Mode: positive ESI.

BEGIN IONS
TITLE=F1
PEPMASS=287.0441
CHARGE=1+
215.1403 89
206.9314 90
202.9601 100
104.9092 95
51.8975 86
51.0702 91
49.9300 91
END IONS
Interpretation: Likely inorganic or metal-containing ion. Estimated probability 0.65. RT 359 s. Energy setting: 35.

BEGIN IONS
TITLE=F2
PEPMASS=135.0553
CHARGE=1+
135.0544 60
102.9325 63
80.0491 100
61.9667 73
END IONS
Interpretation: Tentative composition C7H7N2O+. RT 408 s. Energy setting: 35.

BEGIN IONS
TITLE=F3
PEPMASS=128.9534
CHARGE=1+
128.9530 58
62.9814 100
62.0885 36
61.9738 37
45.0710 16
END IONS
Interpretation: Likely inorganic or metal-containing ion. Estimated probability 0.65. RT 435 s. Energy setting: 35.

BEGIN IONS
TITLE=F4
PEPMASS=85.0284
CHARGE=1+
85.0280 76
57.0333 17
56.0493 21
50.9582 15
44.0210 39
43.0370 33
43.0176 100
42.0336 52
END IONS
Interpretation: Composition C4H5O2+; not identified further. Possibly formed in the source. RT 377 s. Energy setting: 35.

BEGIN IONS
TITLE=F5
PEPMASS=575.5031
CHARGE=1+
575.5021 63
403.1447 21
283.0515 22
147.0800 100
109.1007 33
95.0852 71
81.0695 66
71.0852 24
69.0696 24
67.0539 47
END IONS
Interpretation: Tentative composition C37H67O4+. Estimated probability 0.52. RT 336 s. Energy setting: 35.
Peaks: 67.0539: C5H7+ | 69.0696: C5H9+ | 71.0852: C5H11+ | 81.0695: C6H9+ | 95.0852: C7H11+ | 109.1007: C8H13+ | 147.0800: C10H11O+ | 575.5021: precursor

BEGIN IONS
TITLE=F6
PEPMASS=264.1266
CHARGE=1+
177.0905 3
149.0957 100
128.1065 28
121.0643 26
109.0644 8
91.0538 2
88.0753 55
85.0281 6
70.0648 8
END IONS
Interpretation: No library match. Tentative formulas, best first: C11H22NO4S+, score 0.87. Assuming C11H22NO4S+: fragments: 149.0957 C10H13O+, 128.1065 C7H14NO+, 121.0643 C8H9O+, 109.0644 C7H9O+, 88.0753 C4H10NO+, 85.0281 C4H5O2+, 70.0648 C4H8N+. The spectrum may be mixed. RT 377 s. Energy setting: 35.

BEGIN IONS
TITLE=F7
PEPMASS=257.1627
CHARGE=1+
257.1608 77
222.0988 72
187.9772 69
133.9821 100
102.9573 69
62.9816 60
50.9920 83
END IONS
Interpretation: Composition C14H22N2NaO+; not identified further. Another ion of the same compound would help confirm this. Much of the strong signal is not assigned to this ion. RT 443 s. Energy setting: 35.

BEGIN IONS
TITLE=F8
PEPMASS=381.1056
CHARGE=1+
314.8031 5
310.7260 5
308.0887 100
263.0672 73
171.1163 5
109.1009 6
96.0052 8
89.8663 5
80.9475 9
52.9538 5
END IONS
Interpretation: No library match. Tentative formulas, best first: C13H22N2O9P+, score 0.33. Low-mass fragments fit 109.1009 C8H13+. RT 404 s. Energy setting: 35.

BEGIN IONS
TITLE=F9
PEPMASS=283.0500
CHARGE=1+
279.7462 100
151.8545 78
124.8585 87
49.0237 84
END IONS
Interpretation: Likely inorganic or metal-containing ion. Estimated probability 0.65. RT 359 s. Energy setting: 35.

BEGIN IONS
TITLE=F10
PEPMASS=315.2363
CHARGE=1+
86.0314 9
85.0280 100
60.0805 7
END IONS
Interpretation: Composition C17H32NO4+; not identified further. Likely class: Fatty Acyls. What was isolated is the M+1 isotope of that ion. Estimated probability 0.95. RT 324 s. Energy setting: 35.

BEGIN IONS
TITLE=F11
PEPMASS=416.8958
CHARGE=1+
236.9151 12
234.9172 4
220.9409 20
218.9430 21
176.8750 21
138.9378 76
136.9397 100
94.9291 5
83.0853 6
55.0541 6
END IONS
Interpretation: Likely inorganic or metal-containing ion. Estimated probability 0.80. RT 415 s. Energy setting: 35.

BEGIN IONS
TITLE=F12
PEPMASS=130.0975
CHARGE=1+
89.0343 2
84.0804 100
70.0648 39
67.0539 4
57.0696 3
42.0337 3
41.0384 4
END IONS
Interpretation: Composition C5H12N3O+; not identified further. The spectrum may be mixed. RT 405 s. Energy setting: 35.

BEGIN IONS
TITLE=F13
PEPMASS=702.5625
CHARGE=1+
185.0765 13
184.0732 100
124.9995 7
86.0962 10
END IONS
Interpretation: Lipid SM 34:2;O2 (C39H77N2O6P, [M+H]+); chains and positions are not fixed. What was isolated is the M+1 isotope of that ion. Estimated probability 0.91. RT 313 s. Energy setting: 35.

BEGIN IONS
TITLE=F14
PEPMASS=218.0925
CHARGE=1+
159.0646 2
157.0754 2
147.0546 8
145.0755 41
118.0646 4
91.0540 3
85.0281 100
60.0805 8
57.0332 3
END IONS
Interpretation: Likely formula C11H11N3O2 ([M+H]+, ion C11H12N3O2+). Estimated probability 0.82. The spectrum may be mixed. RT 405 s. Energy setting: 35.
Peaks: 85.0281: C4H5O2+ | 118.0646: C8H8N+ | 145.0755: C9H9N2+ (loss of C2H3NO2) | 147.0546: C8H7N2O+ (loss of C3H5NO)

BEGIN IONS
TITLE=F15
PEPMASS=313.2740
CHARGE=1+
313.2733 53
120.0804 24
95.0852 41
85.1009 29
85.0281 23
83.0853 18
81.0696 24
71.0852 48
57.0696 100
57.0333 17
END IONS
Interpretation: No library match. Tentative formulas, best first: C19H37O3+, score 0.77. Assuming C19H37O3+: fragment formulas: 95.0852 C7H11+, 85.1009 C6H13+, 85.0281 C4H5O2+, 83.0853 C6H11+, 81.0696 C6H9+, 71.0852 C5H11+, 57.0696 C4H9+, 57.0333 C3H5O+. RT 336 s. Energy setting: 35.

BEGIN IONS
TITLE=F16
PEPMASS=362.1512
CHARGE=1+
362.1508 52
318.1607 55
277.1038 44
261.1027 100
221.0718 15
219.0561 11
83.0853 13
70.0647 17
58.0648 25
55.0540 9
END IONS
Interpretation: [M+H]+ of C18H20FN3O4; best candidate, uncertain: Levofloxacin, CC1COc2c(N3CCN(C)CC3)c(F)cc3c(=O)c(C(=O)O)cn1c23. Likely class: Quinolines and derivatives. Estimated probability 0.64. RT 278 s. Energy setting: 35.
Possible structures for C18H20FN3O4 [M+H]+ (probability): Levofloxacin, CC1COc2c(N3CCN(C)CC3)c(F)cc3c(=O)c(C(=O)O)cn1c23, p=0.64 | not listed, p=0.36
Peaks: 55.0540: C4H7+ | 58.0648: C3H8N+ | 70.0647: C4H8N+ | 83.0853: C6H11+ | 219.0561: C11H8FN2O2+ | 221.0718: C11H10FN2O2+ | 261.1027: C14H14FN2O2+ | 277.1038: C13H15N3O4+• | 318.1607: C17H21FN3O2+ (loss of CO2) | 362.1508: precursor

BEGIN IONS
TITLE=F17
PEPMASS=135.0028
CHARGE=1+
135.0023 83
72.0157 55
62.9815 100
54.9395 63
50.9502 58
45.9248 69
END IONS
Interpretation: Likely inorganic or metal-containing ion. Estimated probability 0.65. RT 439 s. Energy setting: 35.

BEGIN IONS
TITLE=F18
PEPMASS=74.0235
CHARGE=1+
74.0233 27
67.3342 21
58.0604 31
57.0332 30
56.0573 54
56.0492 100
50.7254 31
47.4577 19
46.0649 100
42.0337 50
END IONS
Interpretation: Composition C2H4NO2+; not identified further. Possibly formed in the source. The spectrum may be mixed. RT 431 s. Energy setting: 35.

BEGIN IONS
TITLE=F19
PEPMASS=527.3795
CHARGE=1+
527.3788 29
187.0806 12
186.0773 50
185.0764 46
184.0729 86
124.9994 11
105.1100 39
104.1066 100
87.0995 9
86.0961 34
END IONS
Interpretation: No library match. No formula scored well. Low-mass fragments fit 104.1066 C5H14NO+, 86.0961 C5H12N+. RT 325 s. Energy setting: 35.

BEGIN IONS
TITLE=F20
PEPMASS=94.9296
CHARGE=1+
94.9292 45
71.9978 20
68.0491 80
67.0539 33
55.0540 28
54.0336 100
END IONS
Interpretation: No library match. No formula scored well. RT 419 s. Energy setting: 35.

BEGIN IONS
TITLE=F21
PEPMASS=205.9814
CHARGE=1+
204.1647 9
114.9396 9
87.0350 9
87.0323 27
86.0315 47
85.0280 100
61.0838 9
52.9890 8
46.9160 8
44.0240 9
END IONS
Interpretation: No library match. No formula scored well. The spectrum may be mixed. RT 427 s. Energy setting: 35.

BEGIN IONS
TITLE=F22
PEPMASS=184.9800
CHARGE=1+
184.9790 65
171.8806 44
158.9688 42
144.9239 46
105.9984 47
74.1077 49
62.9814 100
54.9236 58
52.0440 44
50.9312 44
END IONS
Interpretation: Likely inorganic or metal-containing ion. Estimated probability 0.65. RT 455 s. Energy setting: 35.

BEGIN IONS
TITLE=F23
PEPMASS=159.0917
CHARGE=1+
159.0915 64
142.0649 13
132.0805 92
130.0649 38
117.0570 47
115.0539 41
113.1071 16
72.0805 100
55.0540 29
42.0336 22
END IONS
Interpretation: Likely formula C10H10N2 ([M+H]+, ion C10H11N2+). Estimated probability 0.99. RT 390 s. Energy setting: 35.
Possible structures for C10H10N2 [M+H]+ (probability): 4-phenyl-1H-pyrrol-3-amine, Nc1c[nH]cc1-c1ccccc1, p=0.21 | 3-(aziridin-2-yl)-1H-indole, c1ccc2c(C3CN3)c[nH]c2c1, p=0.05 | not listed, p=0.74
Peaks: 42.0336: C2H4N+ | 55.0540: C4H7+ | 115.0539: C9H7+ (loss of CH4N2) | 117.0570: C8H7N+• | 130.0649: C9H8N+ (loss of CH3N) | 132.0805: C9H10N+ (loss of HCN) | 142.0649: C10H8N+ (loss of NH3) | 159.0915: precursor

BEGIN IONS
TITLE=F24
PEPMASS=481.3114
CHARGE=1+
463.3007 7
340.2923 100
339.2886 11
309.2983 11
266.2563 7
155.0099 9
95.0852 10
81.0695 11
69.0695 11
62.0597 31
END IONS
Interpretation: Composition C23H47NO7P+; not identified further. What was isolated is the M+1 isotope of that ion. RT 333 s. Energy setting: 35.

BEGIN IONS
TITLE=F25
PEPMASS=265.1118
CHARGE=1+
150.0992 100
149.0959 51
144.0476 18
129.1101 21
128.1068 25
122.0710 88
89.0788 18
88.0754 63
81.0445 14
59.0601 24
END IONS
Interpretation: Tentative composition C12H17N4OS+. Estimated probability 0.58. The spectrum may be mixed. RT 403 s. Energy setting: 35.
Peaks: 59.0601: C2H7N2+ | 81.0445: C4H5N2+ | 88.0754: C4H10NO+ | 122.0710: C6H8N3+ | 128.1068: C7H14NO+ | 144.0476: C6H10NOS+ | 149.0959: C10H13O+

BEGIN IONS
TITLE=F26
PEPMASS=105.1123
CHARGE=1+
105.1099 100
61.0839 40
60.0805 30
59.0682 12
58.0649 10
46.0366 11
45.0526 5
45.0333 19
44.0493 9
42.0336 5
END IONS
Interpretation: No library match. No formula scored well. Low-mass fragments fit 60.0805 C3H10N+, 58.0649 C3H8N+, 44.0493 C2H6N+. RT 347 s. Energy setting: 35.

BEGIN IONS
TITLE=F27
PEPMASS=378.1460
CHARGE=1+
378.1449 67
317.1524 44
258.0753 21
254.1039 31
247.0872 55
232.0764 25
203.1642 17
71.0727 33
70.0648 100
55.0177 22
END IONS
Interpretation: [M+H]+ of C18H20FN3O5, probably Levofloxacin N-oxide, CC1COc2c(N3CC[N+](C)([O-])CC3)c(F)cc3c(=O)c(C(=O)O)cn1c23. Likely class: Quinolines and derivatives. A better scan would help confirm this. Estimated probability 0.78. RT 371 s. Energy setting: 35.
Possible structures for C18H20FN3O5 [M+H]+ (probability): Levofloxacin N-oxide, CC1COc2c(N3CC[N+](C)([O-])CC3)c(F)cc3c(=O)c(C(=O)O)cn1c23, p=0.78 | CC1COc2c(N3CCN(C)CC3)c(F)cc3c2[N+]1([O-])C=C(C(=O)O)C3=O, p=0.05 | not listed, p=0.17
Peaks: 55.0177: C3H3O+ | 70.0648: C4H8N+ | 232.0764: C13H11FNO2+ | 247.0872: C13H12FN2O2+ | 254.1039: C15H14N2O2+• | 317.1524: C17H20FN3O2+• | 378.1449: precursor

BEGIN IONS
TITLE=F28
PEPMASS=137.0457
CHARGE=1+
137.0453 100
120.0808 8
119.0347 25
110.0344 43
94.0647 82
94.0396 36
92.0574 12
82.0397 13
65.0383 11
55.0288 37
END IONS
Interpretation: Likely formula C5H4N4O ([M+H]+, ion C5H5N4O+). Likely class: Imidazopyrimidines. Estimated probability 0.97. RT 351 s. Energy setting: 35.
Possible structures for C5H4N4O [M+H]+ (probability): Hypoxanthine, Oc1ncnc2nc[nH]c12, p=0.27 | Allopurinol, Oc1ncnc2n[nH]cc12, p=0.13 | 3H-[1,2,4]triazolo[1,5-c]pyrimidin-7-one, O=c1cc2nc[nH]n2cn1, p=0.09 | 8H-purin-2-ol, Oc1ncc2c(n1)=NCN=2, p=0.08 | not listed, p=0.43
Peaks: 55.0288: C2H3N2+ (loss of C3H2N2O) | 82.0397: C3H4N3+ (loss of C2HNO) | 94.0396: C4H4N3+ (loss of HNCO) | 110.0344: C4H4N3O+ (loss of HCN) | 119.0347: C5H3N4+ (loss of H2O) | 137.0453: precursor

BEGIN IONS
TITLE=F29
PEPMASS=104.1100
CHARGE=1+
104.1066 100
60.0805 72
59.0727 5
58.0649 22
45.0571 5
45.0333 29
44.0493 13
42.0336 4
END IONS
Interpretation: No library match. No formula scored well. The spectrum may be mixed. RT 345 s. Energy setting: 35.

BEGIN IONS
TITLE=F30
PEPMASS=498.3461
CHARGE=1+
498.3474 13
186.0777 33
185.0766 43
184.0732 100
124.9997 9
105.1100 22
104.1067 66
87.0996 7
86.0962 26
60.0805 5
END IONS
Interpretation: Tentative composition C24H51NO7P+. What was isolated is the M+2 isotope of that ion. Estimated probability 0.63. RT 264 s. Energy setting: 35.

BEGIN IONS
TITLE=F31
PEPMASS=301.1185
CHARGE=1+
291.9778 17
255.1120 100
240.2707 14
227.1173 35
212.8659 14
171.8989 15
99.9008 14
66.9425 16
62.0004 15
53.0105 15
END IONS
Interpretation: Tentative composition C16H17N2O4+. RT 351 s. Energy setting: 35.

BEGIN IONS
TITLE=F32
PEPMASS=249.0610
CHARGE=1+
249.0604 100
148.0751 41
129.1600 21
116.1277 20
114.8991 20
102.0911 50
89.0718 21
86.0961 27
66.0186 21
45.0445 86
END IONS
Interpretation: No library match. No formula scored well. RT 391 s. Energy setting: 35.

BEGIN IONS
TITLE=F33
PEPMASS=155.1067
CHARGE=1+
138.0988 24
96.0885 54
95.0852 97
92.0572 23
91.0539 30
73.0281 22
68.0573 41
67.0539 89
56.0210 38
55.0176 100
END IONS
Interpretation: Likely formula C9H14O2 ([M+H]+, ion C9H15O2+). Estimated probability 0.87. The spectrum may be mixed. RT 366 s. Energy setting: 35.
Possible structures for C9H14O2 [M+H]+ (probability): Octahydrocoumarin, trans-(-)-, O=C1CCC2CCCCC2O1, p=0.09 | 3-cyclohexylprop-2-enoic acid, O=C(O)C=CC1CCCCC1, p=0.05 | not listed, p=0.86
Peaks: 55.0176: C3H3O+ | 67.0539: C5H7+ (loss of C4H8O2) | 73.0281: C3H5O2+ (loss of C6H10) | 91.0539: C7H7+ (loss of C2H8O2) | 95.0852: C7H11+ (loss of C2H4O2)

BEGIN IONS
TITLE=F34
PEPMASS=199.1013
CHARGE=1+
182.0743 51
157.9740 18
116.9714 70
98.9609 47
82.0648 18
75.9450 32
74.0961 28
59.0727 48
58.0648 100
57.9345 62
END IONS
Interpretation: Composition C8H15N4S+; not identified further. Another ion of the same compound would help confirm this. Much of the strong signal is not assigned to this ion. The spectrum may be mixed. RT 371 s. Energy setting: 35.

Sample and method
Source: Homo sapiens
Mass spectrometer: Thermo Orbitrap Fusion Lumos Tribrid
Time: day 28 after CAR T infusion
Material: bone marrow serum
Method: HILIC positive
Treatment: CD19 CAR T cell therapy
Clinical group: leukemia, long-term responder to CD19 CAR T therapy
Sample: sample source: Bone marrow serum
Study: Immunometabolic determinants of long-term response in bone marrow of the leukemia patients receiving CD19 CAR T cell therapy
